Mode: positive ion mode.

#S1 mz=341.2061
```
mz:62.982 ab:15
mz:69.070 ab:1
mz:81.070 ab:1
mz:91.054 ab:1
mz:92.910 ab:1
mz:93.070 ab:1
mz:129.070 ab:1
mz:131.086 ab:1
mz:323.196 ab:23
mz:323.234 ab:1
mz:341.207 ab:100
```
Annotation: Tentative composition C17H29N2O5+. A better scan would help confirm this. tR 6.4 min.
Annotated peaks: 341.207: precursor | 323.196: C17H27N2O4+ | 129.070: C10H9+

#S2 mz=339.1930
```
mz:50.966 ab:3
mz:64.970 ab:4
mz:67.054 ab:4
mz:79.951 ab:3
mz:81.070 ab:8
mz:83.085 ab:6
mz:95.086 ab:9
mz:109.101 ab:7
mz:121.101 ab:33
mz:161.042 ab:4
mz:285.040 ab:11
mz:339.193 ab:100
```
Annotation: C20H28NaO3+; most likely C20H28O3 as [M+Na]+. No structure assigned. A better scan would help confirm this. tR 6.4 min.
Structure candidates for C20H28O3 [M+Na]+, most likely first: 0.17 5,6-epoxyretinoate, CC(C=CC12OC1(C)CCCC2(C)C)=CC=CC(C)=CC(=O)O | 0.05 hydroxyretinoate, CC(C=CC1=C(C)C(O)CCC1(C)C)=CC=CC(C)=CC(=O)O | 0.78 something else
Annotated peaks: 339.193: precursor | 121.101: C9H13+ | 109.101: C8H13+ | 95.086: C7H11+ | 83.085: C6H11+ | 81.070: C6H9+ | 67.054: C5H7+

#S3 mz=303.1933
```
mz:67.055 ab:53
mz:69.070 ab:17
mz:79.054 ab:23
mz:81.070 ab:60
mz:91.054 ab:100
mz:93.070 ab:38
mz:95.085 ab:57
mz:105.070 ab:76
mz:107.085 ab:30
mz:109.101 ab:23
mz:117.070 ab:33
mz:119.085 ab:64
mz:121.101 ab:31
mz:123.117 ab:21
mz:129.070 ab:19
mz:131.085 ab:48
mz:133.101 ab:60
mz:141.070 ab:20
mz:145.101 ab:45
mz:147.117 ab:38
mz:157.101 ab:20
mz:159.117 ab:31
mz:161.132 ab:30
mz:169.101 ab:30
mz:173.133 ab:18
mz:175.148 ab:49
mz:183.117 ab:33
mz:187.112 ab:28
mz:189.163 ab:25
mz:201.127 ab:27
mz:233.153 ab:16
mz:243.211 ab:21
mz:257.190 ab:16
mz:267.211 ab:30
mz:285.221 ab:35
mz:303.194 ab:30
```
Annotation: C17H28NaO3+; most likely C17H28O3 as [M+Na]+. No structure assigned. tR 6.4 min.
Annotated peaks: 303.194: precursor | 233.153: C15H21O2+ | 201.127: C14H17O+ | 189.163: C14H21+ | 183.117: C14H15+ | 175.148: C13H19+ | 173.133: C13H17+ | 161.132: C12H17+ | 159.117: C12H15+ | 157.101: C12H13+ | 147.117: C11H15+ | 145.101: C11H13+ | 141.070: C11H9+ | 133.101: C10H13+ | 131.085: C10H11+ | 129.070: C10H9+ | 123.117: C9H15+ | 121.101: C9H13+ | 119.085: C9H11+ | 117.070: C9H9+ | 109.101: C8H13+ | 107.085: C8H11+ | 105.070: C8H9+ | 95.085: C7H11+ | 93.070: C7H9+ | 91.054: C7H7+ | 81.070: C6H9+ | 79.054: C6H7+ | 69.070: C5H9+ | 67.055: C5H7+

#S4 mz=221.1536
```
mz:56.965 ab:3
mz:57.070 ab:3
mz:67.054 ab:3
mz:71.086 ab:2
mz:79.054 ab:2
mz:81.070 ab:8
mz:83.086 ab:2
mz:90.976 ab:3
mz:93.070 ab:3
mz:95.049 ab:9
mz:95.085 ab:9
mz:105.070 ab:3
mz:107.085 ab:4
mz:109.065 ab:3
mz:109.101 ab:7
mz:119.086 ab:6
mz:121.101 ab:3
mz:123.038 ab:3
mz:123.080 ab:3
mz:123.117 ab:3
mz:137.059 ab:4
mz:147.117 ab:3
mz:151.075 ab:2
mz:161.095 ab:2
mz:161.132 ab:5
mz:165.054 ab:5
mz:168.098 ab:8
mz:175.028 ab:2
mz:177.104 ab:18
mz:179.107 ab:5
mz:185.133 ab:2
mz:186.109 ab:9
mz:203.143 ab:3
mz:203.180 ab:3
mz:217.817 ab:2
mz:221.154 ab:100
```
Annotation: Ion formula C14H21O2+; adduct and structure open. tR 6.4 min.
Structure candidates for C14H22O3 [M+H-H2O]+, most likely first: 0.06 3-(5-heptylfuran-2-yl)propanoic acid, CCCCCCCc1ccc(CCC(=O)O)o1 | 0.94 something else
Annotated peaks: 221.154: precursor | 203.143: C14H19O+ | 185.133: C14H17+ | 161.132: C12H17+ | 161.095: C11H13O+ | 151.075: C9H11O2+ | 147.117: C11H15+ | 137.059: C8H9O2+ | 123.117: C9H15+ | 123.080: C8H11O+ | 121.101: C9H13+ | 119.086: C9H11+ | 109.101: C8H13+ | 109.065: C7H9O+ | 107.085: C8H11+ | 105.070: C8H9+ | 95.085: C7H11+ | 95.049: C6H7O+ | 93.070: C7H9+ | 83.086: C6H11+ | 81.070: C6H9+ | 79.054: C6H7+ | 71.086: C5H11+ | 67.054: C5H7+ | 57.070: C4H9+

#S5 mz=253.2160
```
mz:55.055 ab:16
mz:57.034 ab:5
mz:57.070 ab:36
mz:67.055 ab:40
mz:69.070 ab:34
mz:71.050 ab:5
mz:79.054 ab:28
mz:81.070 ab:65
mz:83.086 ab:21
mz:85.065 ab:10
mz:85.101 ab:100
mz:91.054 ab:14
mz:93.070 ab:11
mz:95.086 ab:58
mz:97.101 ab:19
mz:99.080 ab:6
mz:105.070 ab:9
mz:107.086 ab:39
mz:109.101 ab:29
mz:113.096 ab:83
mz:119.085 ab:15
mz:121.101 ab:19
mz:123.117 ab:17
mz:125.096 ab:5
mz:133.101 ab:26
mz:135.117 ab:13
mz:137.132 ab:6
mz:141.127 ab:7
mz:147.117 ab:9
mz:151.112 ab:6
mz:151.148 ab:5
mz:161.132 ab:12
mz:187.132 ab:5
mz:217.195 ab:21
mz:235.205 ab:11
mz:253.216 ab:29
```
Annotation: [M+H-H2O]+ of C16H30O3; best candidate, uncertain: 10-keto palmitic acid, CCCCCCC(=O)CCCCCCCCC(=O)O. Likely class: Fatty Acyls. tR 6.5 min.
Structure candidates for C16H30O3 [M+H-H2O]+, most likely first: 0.58 10-keto palmitic acid, CCCCCCC(=O)CCCCCCCCC(=O)O | 0.42 something else
Annotated peaks: 253.216: precursor | 235.205: C16H27O+ | 217.195: C16H25+ | 151.148: C11H19+ | 151.112: C10H15O+ | 141.127: C9H17O+ | 137.132: C10H17+ | 135.117: C10H15+ | 133.101: C10H13+ | 125.096: C8H13O+ | 123.117: C9H15+ | 121.101: C9H13+ | 119.085: C9H11+ | 113.096: C7H13O+ | 109.101: C8H13+ | 107.086: C8H11+ | 105.070: C8H9+ | 99.080: C6H11O+ | 97.101: C7H13+ | 95.086: C7H11+ | 93.070: C7H9+ | 91.054: C7H7+ | 85.101: C6H13+ | 85.065: C5H9O+ | 83.086: C6H11+ | 81.070: C6H9+ | 79.054: C6H7+ | 71.050: C4H7O+ | 69.070: C5H9+ | 67.055: C5H7+ | 57.070: C4H9+ | 57.034: C3H5O+ | 55.055: C4H7+

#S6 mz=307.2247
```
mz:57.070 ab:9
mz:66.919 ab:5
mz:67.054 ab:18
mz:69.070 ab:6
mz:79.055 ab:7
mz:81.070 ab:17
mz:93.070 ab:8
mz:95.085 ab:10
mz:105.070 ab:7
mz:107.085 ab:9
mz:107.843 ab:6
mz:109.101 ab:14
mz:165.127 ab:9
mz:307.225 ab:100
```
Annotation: Tentative composition C17H32NaO3+. This ion alone may not settle the call. tR 6.6 min.
Annotated peaks: 307.225: precursor | 165.127: C11H17O+ | 109.101: C8H13+ | 107.085: C8H11+ | 105.070: C8H9+ | 95.085: C7H11+ | 93.070: C7H9+ | 81.070: C6H9+ | 79.055: C6H7+ | 69.070: C5H9+ | 67.054: C5H7+ | 57.070: C4H9+

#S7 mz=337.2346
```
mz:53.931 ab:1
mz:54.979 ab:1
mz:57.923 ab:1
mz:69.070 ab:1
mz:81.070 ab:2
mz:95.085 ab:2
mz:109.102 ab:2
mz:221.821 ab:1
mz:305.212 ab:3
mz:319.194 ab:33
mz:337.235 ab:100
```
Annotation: Tentative composition C18H34NaO4+. This ion alone may not settle the call. tR 6.7 min.

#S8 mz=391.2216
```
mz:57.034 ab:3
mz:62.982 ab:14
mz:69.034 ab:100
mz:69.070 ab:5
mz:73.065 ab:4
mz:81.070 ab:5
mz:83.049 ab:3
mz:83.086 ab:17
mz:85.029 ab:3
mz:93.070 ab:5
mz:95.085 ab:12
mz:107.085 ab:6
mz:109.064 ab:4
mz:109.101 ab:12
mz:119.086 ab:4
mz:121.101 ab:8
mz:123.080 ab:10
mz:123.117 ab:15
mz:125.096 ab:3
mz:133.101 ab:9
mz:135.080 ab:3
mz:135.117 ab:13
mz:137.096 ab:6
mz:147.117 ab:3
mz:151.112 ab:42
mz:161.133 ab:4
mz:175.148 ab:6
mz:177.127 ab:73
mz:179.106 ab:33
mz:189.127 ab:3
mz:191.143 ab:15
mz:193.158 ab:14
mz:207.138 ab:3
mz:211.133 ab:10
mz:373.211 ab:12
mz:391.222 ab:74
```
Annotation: Losses from the precursor: H2O to 373.211. Candidate ion formulas, none certain: C21H31N2O5+ (score 0.73, explains 95%). If right, neutral C21H30N2O5, [M+H]+. Under C21H31N2O5+: assigned ions: 373.211 C21H29N2O4+, 211.133 C12H19O3+, 193.158 C13H21O+, 191.143 C13H19O+, 179.106 C11H15O2+, 177.127 C12H17O+, 175.148 C13H19+, 151.112 C10H15O+, 137.096 C9H13O+, 135.117 C10H15+, 133.101 C10H13+, 123.117 C9H15+, 123.080 C8H11O+, 121.101 C9H13+, 119.086 C9H11+, 109.101 C8H13+, 107.085 C8H11+, 95.085 C7H11+, 93.070 C7H9+, 83.086 C6H11+, 81.070 C6H9+, 73.065 C4H9O+, 69.070 C5H9+, 69.034 C4H5O+. tR 6.8 min.

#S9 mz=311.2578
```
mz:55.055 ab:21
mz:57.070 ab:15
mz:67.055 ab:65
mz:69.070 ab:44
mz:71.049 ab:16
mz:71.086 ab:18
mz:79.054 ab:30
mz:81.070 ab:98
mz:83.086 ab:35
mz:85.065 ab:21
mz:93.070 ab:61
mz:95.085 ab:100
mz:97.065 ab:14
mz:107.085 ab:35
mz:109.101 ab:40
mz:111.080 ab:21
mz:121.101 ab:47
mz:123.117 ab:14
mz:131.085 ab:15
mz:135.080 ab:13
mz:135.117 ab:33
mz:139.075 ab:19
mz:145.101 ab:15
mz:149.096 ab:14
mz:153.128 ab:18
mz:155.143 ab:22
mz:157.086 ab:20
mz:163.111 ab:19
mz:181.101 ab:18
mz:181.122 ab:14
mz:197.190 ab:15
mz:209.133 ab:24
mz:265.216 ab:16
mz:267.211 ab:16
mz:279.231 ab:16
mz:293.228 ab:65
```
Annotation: Probably MG 16:1, C19H36O4, as [M+H-H2O]+. tR 6.8 min.
Annotated peaks: 279.231: C18H31O2+ | 265.216: C17H29O2+ | 197.190: C13H25O+ | 181.122: C11H17O2+ | 163.111: C11H15O+ | 157.086: C8H13O3+ | 155.143: C10H19O+ | 153.128: C10H17O+ | 149.096: C10H13O+ | 145.101: C11H13+ | 139.075: C8H11O2+ | 135.117: C10H15+ | 135.080: C9H11O+ | 131.085: C10H11+ | 123.117: C9H15+ | 121.101: C9H13+ | 111.080: C7H11O+ | 109.101: C8H13+ | 107.085: C8H11+ | 97.065: C6H9O+ | 95.085: C7H11+ | 93.070: C7H9+ | 85.065: C5H9O+ | 83.086: C6H11+ | 81.070: C6H9+ | 79.054: C6H7+ | 71.086: C5H11+ | 71.049: C4H7O+ | 69.070: C5H9+ | 67.055: C5H7+ | 57.070: C4H9+ | 55.055: C4H7+

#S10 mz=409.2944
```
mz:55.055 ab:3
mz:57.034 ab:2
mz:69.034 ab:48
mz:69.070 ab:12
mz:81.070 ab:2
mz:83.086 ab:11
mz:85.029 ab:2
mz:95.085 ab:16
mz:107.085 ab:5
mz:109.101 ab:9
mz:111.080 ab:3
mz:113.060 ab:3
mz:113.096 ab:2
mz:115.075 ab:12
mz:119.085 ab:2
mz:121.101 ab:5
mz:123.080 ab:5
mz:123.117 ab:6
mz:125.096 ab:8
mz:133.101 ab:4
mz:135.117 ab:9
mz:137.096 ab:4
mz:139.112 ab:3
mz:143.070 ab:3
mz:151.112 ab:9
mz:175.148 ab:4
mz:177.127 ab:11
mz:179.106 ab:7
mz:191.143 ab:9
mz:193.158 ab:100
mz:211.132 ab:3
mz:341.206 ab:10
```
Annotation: Tentative composition C24H41O5+. tR 6.8 min.
Structure candidates for C24H40O5 [M+H]+, most likely first: 0.07 Tasnemoxide B, C=C(CCC1=C(C)CCCC1(C)C)C(O)CCC1(C)CCC(C(C)C(=O)O)OO1 | 0.07 Negombatoperoxide a, CC(=CCCC1(C)CCC(C(C)C(=O)O)OO1)CCC12OC1(C)CCCC2(C)C | 0.86 something else
Annotated peaks: 193.158: C13H21O+ | 191.143: C13H19O+ | 179.106: C11H15O2+ | 177.127: C12H17O+ | 175.148: C13H19+ | 151.112: C10H15O+ | 135.117: C10H15+ | 133.101: C10H13+ | 125.096: C8H13O+ | 123.117: C9H15+ | 123.080: C8H11O+ | 121.101: C9H13+ | 115.075: C6H11O2+ | 109.101: C8H13+ | 107.085: C8H11+ | 95.085: C7H11+ | 83.086: C6H11+ | 69.070: C5H9+ | 69.034: C4H5O+

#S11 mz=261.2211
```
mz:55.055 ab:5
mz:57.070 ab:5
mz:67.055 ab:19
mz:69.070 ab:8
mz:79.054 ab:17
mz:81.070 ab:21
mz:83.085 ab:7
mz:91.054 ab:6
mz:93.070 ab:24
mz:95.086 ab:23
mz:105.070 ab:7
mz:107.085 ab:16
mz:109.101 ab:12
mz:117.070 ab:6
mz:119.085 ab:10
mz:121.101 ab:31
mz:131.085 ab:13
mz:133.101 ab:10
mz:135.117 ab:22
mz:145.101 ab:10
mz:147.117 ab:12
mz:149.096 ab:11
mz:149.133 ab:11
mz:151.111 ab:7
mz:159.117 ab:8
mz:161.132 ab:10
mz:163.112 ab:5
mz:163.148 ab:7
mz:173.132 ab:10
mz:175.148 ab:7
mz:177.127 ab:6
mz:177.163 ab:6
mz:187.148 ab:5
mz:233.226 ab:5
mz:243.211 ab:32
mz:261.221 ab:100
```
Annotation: Tentatively the lipid FA 18:3 (C18H30O2, [M+H-H2O]+). tR 6.9 min.
Annotated peaks: 261.221: precursor | 243.211: C18H27+ | 233.226: C17H29+ | 187.148: C14H19+ | 177.163: C13H21+ | 177.127: C12H17O+ | 175.148: C13H19+ | 173.132: C13H17+ | 163.148: C12H19+ | 163.112: C11H15O+ | 161.132: C12H17+ | 159.117: C12H15+ | 151.111: C10H15O+ | 149.133: C11H17+ | 149.096: C10H13O+ | 147.117: C11H15+ | 145.101: C11H13+ | 135.117: C10H15+ | 133.101: C10H13+ | 131.085: C10H11+ | 121.101: C9H13+ | 119.085: C9H11+ | 117.070: C9H9+ | 109.101: C8H13+ | 107.085: C8H11+ | 105.070: C8H9+ | 95.086: C7H11+ | 93.070: C7H9+ | 91.054: C7H7+ | 83.085: C6H11+ | 81.070: C6H9+ | 79.054: C6H7+ | 69.070: C5H9+ | 67.055: C5H7+ | 57.070: C4H9+ | 55.055: C4H7+

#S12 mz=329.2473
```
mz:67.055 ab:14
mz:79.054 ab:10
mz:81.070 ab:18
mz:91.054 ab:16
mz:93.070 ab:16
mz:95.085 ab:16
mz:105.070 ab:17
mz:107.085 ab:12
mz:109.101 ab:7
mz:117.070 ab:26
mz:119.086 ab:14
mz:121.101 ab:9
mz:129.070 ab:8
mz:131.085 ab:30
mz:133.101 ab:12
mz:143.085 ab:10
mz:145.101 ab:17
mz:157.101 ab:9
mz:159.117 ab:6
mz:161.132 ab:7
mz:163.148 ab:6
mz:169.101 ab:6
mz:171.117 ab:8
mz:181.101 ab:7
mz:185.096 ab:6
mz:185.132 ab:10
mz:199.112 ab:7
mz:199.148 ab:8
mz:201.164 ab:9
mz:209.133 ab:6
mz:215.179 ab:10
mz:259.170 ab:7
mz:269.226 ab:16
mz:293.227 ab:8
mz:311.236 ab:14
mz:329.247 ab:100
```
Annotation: Probably FA 22:5;O, C22H34O3, as [M+H-H2O]+. tR 6.9 min.
Annotated peaks: 329.247: precursor | 311.236: C22H31O+ | 293.227: C22H29+ | 269.226: C20H29+ | 259.170: C17H23O2+ | 215.179: C16H23+ | 201.164: C15H21+ | 199.148: C15H19+ | 199.112: C14H15O+ | 185.132: C14H17+ | 185.096: C13H13O+ | 171.117: C13H15+ | 169.101: C13H13+ | 163.148: C12H19+ | 161.132: C12H17+ | 159.117: C12H15+ | 157.101: C12H13+ | 145.101: C11H13+ | 143.085: C11H11+ | 133.101: C10H13+ | 131.085: C10H11+ | 129.070: C10H9+ | 121.101: C9H13+ | 119.086: C9H11+ | 117.070: C9H9+ | 109.101: C8H13+ | 107.085: C8H11+ | 105.070: C8H9+ | 95.085: C7H11+ | 93.070: C7H9+ | 91.054: C7H7+ | 81.070: C6H9+ | 79.054: C6H7+ | 67.055: C5H7+

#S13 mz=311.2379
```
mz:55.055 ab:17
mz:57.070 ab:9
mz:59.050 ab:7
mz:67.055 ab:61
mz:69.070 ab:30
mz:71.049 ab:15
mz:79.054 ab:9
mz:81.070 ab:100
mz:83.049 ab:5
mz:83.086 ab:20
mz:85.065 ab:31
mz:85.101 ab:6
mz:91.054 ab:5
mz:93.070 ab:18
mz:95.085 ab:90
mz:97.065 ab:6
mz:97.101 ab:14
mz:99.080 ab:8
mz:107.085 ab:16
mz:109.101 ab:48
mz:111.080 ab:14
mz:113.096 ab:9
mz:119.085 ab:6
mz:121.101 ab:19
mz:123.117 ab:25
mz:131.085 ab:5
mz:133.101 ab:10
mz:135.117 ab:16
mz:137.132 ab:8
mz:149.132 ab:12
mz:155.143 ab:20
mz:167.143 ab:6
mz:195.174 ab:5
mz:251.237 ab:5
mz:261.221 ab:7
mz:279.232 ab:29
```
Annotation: Tentative composition C22H31O+. A better scan would help confirm this. tR 6.9 min.
Annotated peaks: 261.221: C18H29O+ | 195.174: C13H23O+ | 167.143: C11H19O+ | 155.143: C10H19O+ | 149.132: C11H17+ | 137.132: C10H17+ | 135.117: C10H15+ | 133.101: C10H13+ | 131.085: C10H11+ | 123.117: C9H15+ | 121.101: C9H13+ | 119.085: C9H11+ | 113.096: C7H13O+ | 111.080: C7H11O+ | 109.101: C8H13+ | 107.085: C8H11+ | 99.080: C6H11O+ | 97.101: C7H13+ | 97.065: C6H9O+ | 95.085: C7H11+ | 93.070: C7H9+ | 91.054: C7H7+ | 85.101: C6H13+ | 85.065: C5H9O+ | 83.086: C6H11+ | 83.049: C5H7O+ | 81.070: C6H9+ | 79.054: C6H7+ | 71.049: C4H7O+ | 69.070: C5H9+ | 67.055: C5H7+ | 59.050: C3H7O+ | 57.070: C4H9+ | 55.055: C4H7+

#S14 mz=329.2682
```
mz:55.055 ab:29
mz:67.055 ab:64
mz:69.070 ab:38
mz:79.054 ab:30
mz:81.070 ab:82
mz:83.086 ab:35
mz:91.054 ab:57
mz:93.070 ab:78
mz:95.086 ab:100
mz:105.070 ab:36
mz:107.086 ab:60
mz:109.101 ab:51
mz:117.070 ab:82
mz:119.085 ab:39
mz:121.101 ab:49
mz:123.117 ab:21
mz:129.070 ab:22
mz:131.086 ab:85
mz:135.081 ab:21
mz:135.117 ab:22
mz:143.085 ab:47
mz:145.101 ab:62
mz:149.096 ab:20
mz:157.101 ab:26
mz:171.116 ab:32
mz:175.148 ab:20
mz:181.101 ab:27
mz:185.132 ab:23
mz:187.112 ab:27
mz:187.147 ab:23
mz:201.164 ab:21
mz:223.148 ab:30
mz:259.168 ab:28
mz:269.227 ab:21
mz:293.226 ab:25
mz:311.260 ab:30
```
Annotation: Tentatively the lipid MG 16:1 (C19H36O4, [M+H]+). tR 7.1 min.
Annotated peaks: 175.148: C13H19+ | 171.116: C13H15+ | 157.101: C12H13+ | 149.096: C10H13O+ | 145.101: C11H13+ | 143.085: C11H11+ | 135.117: C10H15+ | 135.081: C9H11O+ | 131.086: C10H11+ | 129.070: C10H9+ | 123.117: C9H15+ | 121.101: C9H13+ | 119.085: C9H11+ | 117.070: C9H9+ | 109.101: C8H13+ | 107.086: C8H11+ | 105.070: C8H9+ | 95.086: C7H11+ | 93.070: C7H9+ | 91.054: C7H7+ | 83.086: C6H11+ | 81.070: C6H9+ | 79.054: C6H7+ | 69.070: C5H9+ | 67.055: C5H7+ | 55.055: C4H7+

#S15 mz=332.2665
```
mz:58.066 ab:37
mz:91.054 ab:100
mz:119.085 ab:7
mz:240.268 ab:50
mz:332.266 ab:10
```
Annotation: Tentatively the lipid FA 22:5 (C22H34O2, [M+H]+). The selected precursor is its M+1 isotope peak. tR 7.1 min.

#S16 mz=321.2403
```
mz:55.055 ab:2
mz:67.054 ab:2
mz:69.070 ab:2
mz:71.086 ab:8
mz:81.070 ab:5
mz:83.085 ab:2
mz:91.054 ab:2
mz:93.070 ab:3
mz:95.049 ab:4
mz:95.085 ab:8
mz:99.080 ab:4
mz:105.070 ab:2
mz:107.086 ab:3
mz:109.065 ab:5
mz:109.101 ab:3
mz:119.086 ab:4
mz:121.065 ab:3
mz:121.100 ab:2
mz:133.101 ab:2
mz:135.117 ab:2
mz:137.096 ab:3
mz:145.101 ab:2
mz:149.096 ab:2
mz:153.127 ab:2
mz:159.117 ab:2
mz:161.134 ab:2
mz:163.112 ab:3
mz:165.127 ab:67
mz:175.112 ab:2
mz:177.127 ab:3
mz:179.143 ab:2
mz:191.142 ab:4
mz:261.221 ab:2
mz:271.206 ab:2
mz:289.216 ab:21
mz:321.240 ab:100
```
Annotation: Tentative composition C18H34NaO3+. This ion alone may not settle the call. tR 7.1 min.
Annotated peaks: 321.240: precursor | 165.127: C11H17O+ | 163.112: C11H15O+ | 137.096: C9H13O+ | 121.065: C8H9O+ | 119.086: C9H11+ | 109.101: C8H13+ | 109.065: C7H9O+ | 99.080: C6H11O+ | 95.085: C7H11+ | 95.049: C6H7O+ | 93.070: C7H9+ | 81.070: C6H9+ | 71.086: C5H11+

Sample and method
Source given for the study: environmental samples
Instrument: Q Exactive
Preparation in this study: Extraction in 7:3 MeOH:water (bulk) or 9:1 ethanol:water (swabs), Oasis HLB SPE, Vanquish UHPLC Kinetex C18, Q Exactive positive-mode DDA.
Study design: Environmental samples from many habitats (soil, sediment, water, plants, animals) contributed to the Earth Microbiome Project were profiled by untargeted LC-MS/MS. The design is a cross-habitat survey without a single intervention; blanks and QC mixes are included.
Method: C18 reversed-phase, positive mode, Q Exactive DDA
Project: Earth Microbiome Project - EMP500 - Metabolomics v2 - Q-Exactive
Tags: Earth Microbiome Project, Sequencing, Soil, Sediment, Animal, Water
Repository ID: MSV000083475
